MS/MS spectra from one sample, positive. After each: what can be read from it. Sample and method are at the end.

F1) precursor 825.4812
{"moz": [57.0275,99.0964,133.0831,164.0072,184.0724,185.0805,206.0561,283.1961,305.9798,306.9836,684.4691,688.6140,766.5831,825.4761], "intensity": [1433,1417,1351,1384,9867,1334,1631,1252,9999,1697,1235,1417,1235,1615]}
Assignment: Not annotated. RT = 9.9 min

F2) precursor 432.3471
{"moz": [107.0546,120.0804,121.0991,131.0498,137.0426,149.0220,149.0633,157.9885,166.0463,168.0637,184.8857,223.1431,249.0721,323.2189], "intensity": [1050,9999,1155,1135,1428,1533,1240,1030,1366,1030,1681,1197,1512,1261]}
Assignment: Ion formula C27H46NO3+; adduct and structure open. RT = 9.4 min

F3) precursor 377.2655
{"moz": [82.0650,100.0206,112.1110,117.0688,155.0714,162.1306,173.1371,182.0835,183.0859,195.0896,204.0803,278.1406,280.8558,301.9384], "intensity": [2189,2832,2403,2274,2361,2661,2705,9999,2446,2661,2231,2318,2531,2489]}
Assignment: Low-mass fragments fit 112.1110 C7H14N+, 82.0650 C5H8N+. RT = 8.0 min

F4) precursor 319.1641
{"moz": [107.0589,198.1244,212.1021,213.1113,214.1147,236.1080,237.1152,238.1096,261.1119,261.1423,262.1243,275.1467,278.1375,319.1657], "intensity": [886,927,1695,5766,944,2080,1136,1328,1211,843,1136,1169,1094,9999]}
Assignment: Ranked ion formulas (unconfirmed): C17H23N2O4+ (73% of fragment height). RT = 11.2 min

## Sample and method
Source given for the study: Homo sapiens
Mass spectrometer: maXis
Preparation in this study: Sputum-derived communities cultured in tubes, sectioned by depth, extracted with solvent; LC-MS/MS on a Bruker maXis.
Material: sputum culture section
Data set: 3D WinCF Tubes
MassIVE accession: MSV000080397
